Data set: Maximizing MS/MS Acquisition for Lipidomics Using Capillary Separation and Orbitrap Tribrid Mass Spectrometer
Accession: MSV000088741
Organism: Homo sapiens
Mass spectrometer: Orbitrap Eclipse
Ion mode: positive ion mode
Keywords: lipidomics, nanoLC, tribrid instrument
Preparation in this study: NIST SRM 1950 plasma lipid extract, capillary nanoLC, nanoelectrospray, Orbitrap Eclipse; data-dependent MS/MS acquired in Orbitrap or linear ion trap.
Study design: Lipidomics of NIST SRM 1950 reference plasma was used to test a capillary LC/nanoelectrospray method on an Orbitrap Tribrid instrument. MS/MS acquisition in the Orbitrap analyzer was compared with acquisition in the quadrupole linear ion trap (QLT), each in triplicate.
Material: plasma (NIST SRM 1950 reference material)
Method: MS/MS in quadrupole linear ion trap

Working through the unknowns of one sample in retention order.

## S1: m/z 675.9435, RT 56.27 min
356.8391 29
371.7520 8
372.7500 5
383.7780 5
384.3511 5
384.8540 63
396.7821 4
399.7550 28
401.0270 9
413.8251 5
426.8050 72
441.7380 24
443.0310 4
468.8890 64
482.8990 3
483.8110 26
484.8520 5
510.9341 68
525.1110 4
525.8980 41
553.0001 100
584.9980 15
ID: Reads as inorganic or metal-containing ion.

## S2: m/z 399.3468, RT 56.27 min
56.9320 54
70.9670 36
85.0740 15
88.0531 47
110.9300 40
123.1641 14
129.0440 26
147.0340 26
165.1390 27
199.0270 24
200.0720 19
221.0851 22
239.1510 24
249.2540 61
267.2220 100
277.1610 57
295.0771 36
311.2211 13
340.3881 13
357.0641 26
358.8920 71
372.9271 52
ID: Best ion formula, uncertain: C24H47O4+. This scan alone may not settle the call. Some main peaks are unassigned, so the spectrum may be mixed.

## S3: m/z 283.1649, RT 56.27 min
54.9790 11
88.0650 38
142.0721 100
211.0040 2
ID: Best ion formula, uncertain: C14H23N2O4+. This scan alone may not settle the call. Some main peaks are unassigned, so the spectrum may be mixed.

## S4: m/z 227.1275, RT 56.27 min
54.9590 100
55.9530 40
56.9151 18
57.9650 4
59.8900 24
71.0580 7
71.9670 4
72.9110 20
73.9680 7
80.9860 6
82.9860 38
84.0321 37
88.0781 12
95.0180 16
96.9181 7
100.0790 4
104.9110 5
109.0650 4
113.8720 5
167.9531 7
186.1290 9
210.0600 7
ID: The ion is C12H19O4+. This scan alone may not settle the call. Some main peaks are unassigned, so the spectrum may be mixed.

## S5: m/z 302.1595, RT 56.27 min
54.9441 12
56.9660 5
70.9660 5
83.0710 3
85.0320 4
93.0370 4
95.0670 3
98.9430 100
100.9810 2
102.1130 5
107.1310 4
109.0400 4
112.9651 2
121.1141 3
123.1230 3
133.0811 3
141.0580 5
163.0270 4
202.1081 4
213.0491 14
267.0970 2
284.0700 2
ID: The ion is C14H24NO6+. This scan alone may not settle the call. Some main peaks are unassigned, so the spectrum may be mixed.

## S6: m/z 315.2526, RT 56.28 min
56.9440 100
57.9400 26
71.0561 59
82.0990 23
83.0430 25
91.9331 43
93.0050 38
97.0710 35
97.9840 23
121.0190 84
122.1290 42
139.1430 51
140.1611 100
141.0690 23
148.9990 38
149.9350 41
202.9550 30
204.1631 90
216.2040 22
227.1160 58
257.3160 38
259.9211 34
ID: The ion is C18H35O4+. This scan alone may not settle the call. Some main peaks are unassigned, so the spectrum may be mixed.

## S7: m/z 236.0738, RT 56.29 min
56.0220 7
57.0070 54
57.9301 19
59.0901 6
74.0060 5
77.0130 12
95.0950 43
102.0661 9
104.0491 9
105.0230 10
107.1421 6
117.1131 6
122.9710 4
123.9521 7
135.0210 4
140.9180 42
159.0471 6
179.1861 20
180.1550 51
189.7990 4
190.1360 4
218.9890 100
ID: Not annotated.

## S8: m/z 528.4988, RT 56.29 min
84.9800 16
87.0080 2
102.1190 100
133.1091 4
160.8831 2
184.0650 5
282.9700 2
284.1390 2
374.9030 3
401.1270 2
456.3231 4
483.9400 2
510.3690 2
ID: Best ion formula, uncertain: C32H66NO4+. Some main peaks are unassigned, so the spectrum may be mixed.

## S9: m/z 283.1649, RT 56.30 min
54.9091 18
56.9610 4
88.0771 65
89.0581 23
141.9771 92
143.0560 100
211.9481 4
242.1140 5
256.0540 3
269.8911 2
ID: Best ion formula, uncertain: C14H23N2O4+. This scan alone may not settle the call. Some main peaks are unassigned, so the spectrum may be mixed.

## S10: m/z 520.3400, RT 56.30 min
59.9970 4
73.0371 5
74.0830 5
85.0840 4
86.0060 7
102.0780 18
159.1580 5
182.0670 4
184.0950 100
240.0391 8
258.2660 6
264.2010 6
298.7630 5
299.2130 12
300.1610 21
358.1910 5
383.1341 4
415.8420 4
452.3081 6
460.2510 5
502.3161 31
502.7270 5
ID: Best ion formula, uncertain: C26H51NO7P+. This scan alone may not settle the call.

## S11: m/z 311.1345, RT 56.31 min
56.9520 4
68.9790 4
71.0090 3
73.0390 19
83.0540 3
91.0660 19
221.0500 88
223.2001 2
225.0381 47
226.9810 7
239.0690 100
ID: Reads as siloxane background ion. This scan alone may not settle the call.

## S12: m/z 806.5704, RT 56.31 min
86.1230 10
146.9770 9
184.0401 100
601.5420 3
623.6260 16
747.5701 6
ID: Best ion formula, uncertain: C46H81NO8P+.

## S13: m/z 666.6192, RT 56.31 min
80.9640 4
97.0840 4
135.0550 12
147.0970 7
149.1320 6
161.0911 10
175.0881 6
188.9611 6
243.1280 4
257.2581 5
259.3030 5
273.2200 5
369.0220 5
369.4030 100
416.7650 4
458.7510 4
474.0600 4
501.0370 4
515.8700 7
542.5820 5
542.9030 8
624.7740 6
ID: Unassigned.

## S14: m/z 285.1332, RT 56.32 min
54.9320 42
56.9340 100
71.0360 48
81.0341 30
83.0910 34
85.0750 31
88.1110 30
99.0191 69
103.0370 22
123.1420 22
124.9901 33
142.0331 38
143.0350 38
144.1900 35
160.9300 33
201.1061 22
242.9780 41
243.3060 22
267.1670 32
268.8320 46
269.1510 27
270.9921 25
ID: Unassigned.

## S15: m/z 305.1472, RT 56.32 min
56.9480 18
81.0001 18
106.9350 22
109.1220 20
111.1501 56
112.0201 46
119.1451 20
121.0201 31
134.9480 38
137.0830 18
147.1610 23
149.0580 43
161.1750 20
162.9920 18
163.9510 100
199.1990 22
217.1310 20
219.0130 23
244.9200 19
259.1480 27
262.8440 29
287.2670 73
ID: Best ion formula, uncertain: C14H22N2NaO4+. Another ion of the same compound would help confirm this. Some main peaks are unassigned, so the spectrum may be mixed.
